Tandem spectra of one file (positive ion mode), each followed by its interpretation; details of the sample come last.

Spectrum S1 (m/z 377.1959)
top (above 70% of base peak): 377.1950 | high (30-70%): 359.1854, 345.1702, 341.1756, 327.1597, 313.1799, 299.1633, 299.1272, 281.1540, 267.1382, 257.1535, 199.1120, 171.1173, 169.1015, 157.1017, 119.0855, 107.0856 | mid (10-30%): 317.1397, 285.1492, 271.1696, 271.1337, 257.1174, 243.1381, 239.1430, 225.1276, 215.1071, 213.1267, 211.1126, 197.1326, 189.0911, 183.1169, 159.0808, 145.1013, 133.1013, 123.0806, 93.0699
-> Mass differences fit H2O to 359.1854, CH4O to 345.1702, 2 H2O to 341.1756, CH2O2 + H2O to 313.1799. C21H29O6+; most likely C21H28O6 as [M+H]+. No structure assigned. Confidence 0.83. Retention time: 461 s.
Chance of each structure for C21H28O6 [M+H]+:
- 0.37 COC1=C(C)C2CC(=O)OC3CC4C(C)CC(=O)C(O)C4(C)C(C1=O)C32C
- 0.07 12alpha-Hydroxy-13,18-dehydroparain, C=C1C(O)C(O)C2C3(C)C(=O)C(OC)=CC(C)C3CC3OC(=O)CC1C32C
- 0.56 something else

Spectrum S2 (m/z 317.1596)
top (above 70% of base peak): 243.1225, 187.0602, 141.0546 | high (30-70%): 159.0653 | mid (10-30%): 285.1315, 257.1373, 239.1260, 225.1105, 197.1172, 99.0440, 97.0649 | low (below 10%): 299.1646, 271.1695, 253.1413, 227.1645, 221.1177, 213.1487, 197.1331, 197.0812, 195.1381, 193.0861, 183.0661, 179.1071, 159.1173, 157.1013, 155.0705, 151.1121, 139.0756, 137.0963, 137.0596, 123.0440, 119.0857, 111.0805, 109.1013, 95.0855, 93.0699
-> Peaks explained: 243.1225 C12H19O5+, 197.1172 C11H17O3+, 187.0602 C8H11O5+, 159.0653 C7H11O4+, 141.0546 C7H9O3+, 97.0649 C6H9O+. C15H25O7+; most likely C15H24O7 as [M+H]+. No structure assigned. Confidence 0.90. Retention time: 463 s.

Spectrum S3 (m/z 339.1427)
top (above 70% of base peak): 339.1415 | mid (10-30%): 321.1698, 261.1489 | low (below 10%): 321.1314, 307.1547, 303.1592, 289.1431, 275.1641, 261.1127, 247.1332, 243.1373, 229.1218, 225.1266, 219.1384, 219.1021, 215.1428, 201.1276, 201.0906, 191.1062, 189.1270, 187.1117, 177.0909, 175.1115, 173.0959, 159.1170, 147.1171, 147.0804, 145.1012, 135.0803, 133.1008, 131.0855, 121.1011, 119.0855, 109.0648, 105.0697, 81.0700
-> Mass differences fit H2O to 321.1314, C6H10O5 to 177.0909. Tentative composition C15H24NaO7+. This ion alone may not settle the call. Confidence 0.59. Retention time: 465 s.

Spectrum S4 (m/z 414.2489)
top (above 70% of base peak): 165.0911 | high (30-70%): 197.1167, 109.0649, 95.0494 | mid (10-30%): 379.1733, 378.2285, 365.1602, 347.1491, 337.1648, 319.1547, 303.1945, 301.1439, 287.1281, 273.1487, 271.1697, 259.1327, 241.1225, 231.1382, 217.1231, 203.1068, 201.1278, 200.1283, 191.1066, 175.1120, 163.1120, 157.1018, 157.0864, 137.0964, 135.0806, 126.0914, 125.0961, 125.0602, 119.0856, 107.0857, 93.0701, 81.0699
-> Mass differences fit 2 H2O to 378.2285. C21H36NO7+; most likely C21H35NO7 as [M+H]+. No structure assigned. Confidence 0.85. Retention time: 467 s.

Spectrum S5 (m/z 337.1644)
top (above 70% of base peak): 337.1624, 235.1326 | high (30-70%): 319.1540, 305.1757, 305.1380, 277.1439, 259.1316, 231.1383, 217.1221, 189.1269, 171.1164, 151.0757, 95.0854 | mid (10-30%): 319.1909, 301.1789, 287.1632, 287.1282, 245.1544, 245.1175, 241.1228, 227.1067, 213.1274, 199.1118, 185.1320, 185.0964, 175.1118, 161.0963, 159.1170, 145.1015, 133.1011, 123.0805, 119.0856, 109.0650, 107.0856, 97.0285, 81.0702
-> Mass differences fit H2O to 319.1540, CH4O to 305.1380, C2H4O2 to 277.1439, C6H10O5 to 175.1118. Fragments with one fitting formula: 151.0757 C9H11O2+, 145.1015 C11H13+, 133.1011 C10H13+, 119.0856 C9H11+, 95.0854 C7H11+. Retention time: 471 s.

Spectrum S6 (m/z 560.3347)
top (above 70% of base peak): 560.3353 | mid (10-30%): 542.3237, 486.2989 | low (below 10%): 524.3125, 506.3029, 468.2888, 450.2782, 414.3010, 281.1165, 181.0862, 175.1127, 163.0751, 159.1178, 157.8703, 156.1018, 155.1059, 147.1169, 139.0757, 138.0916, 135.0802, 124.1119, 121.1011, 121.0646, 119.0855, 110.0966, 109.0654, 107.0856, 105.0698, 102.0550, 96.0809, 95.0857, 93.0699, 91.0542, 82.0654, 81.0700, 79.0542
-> Mass differences fit H2O to 542.3237, 3 H2O to 506.3029. Fragments with one fitting formula: 156.1018 C8H14NO2+, 138.0916 C8H12NO+, 110.0966 C7H12N+, 102.0550 C4H8NO2+, 81.0700 C6H9+. Ranked ion formulas (unconfirmed): C28H51NO8P+ 0.87; C33H47NNaO5+ 0.11. If right, neutral C28H50NO8P, [M+H]+. Retention time: 472 s.

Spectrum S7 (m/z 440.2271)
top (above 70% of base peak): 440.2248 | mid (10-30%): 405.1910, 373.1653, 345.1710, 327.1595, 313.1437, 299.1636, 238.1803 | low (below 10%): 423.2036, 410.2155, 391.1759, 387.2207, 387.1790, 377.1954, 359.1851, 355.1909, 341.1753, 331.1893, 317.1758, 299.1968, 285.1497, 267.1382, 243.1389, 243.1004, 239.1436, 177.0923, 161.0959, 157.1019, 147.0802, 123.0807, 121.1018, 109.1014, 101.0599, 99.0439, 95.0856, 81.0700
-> Mass differences fit H2O + NH3 to 405.1910. Fragments with one fitting formula: 147.0802 C10H11O+, 109.1014 C8H13+, 101.0599 C5H9O2+, 95.0856 C7H11+, 81.0700 C6H9+. Retention time: 475 s.

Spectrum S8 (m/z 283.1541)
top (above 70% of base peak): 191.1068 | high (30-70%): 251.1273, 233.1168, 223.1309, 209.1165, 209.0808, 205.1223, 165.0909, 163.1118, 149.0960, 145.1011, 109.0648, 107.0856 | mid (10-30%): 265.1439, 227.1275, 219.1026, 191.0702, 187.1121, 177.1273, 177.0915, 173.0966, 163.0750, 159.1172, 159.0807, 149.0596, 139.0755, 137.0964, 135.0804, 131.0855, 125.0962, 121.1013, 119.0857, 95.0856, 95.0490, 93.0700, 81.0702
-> Mass differences fit H2O to 265.1439, CH4O to 251.1273, C6H10O4 to 137.0964, C6H10O5 to 121.1013. Fragment formulas: 205.1223 C13H17O2+, 191.1068 C12H15O2+, 149.0960 C10H13O+. C15H23O5+; most likely C15H22O5 as [M+H]+. No structure assigned. Confidence 0.87. Retention time: 479 s.

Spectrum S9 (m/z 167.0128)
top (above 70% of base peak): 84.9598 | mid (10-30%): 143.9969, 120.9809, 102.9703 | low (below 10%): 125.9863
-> Likely inorganic or metal-containing ion. Confidence 0.80. Retention time: 480 s.

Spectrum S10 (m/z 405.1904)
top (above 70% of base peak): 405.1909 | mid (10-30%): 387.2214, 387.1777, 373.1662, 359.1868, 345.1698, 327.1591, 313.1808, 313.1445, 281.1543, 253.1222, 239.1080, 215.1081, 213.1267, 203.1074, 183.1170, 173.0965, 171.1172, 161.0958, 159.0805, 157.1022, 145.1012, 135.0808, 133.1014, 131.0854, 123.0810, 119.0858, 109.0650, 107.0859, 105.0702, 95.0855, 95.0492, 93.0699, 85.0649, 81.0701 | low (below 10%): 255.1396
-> Mass differences fit C2H4O2 to 345.1698. C22H29O7+; most likely C22H28O7 as [M+H]+. No structure assigned. Confidence 0.71. Retention time: 485 s.

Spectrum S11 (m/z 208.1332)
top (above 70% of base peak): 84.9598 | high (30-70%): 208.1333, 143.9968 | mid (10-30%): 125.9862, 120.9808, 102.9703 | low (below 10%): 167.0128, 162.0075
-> Tentative composition C12H18NO2+. Some main peaks are unassigned, so the spectrum may be mixed. Retention time: 489 s.

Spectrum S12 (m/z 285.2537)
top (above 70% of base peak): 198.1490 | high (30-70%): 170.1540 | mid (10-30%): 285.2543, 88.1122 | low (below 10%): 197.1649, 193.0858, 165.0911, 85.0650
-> Tentatively N,N'-dipentylhexanediamide, CCCCCNC(=O)CCCCC(=O)NCCCCC (C16H32N2O2, [M+H]+). Class: Fatty Acyls. Confidence 0.56. Retention time: 490 s.
Chance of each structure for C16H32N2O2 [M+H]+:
- 0.56 N,N'-dipentylhexanediamide, CCCCCNC(=O)CCCCC(=O)NCCCCC
- 0.06 N,N'-bis(3-methylbutyl)hexanediamide, CC(C)CCNC(=O)CCCCC(=O)NCCC(C)C
- 0.38 something else

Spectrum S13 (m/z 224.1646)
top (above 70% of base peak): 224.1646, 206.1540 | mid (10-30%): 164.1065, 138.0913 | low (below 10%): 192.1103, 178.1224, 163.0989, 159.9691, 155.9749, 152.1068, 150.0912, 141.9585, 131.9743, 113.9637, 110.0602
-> Mass differences fit H2O to 206.1540. Fragments: 206.1540 C13H20NO+, 178.1224 C11H16NO+, 164.1065 C10H14NO+, 152.1068 C9H14NO+, 138.0913 C8H12NO+, 110.0602 C6H8NO+. C13H22NO2+; most likely C13H21NO2 as [M+H]+. No structure assigned. Confidence 0.85. Retention time: 493 s.

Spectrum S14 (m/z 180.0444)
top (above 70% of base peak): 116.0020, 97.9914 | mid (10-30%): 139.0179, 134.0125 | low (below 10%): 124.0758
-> Likely calcium adduct ion: CaC6H10N3O+. Confidence 0.90. Retention time: 498 s.

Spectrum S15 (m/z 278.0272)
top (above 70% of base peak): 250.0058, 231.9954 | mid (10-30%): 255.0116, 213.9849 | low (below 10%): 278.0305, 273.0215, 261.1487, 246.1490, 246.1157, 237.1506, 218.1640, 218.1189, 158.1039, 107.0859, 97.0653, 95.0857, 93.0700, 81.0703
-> Likely metal adduct ion. Confidence 0.59. Retention time: 505 s.

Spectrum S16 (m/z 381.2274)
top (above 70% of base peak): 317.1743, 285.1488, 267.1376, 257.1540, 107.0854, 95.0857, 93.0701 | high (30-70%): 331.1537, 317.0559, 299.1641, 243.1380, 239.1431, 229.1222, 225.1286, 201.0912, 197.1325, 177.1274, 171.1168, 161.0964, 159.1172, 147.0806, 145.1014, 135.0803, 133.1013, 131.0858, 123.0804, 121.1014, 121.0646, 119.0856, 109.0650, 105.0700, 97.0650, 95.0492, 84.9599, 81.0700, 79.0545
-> Tentative composition C21H33O6+. This ion alone may not settle the call. Confidence 0.77. Retention time: 507 s.

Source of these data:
Source given for the study: environmental samples
Acquired on: Q Exactive
Method: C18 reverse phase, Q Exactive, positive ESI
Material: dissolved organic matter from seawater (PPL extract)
Extract: solid phase extraction (PPL), methanol
Data set: Lab ETNP 2017 and 2018
MassIVE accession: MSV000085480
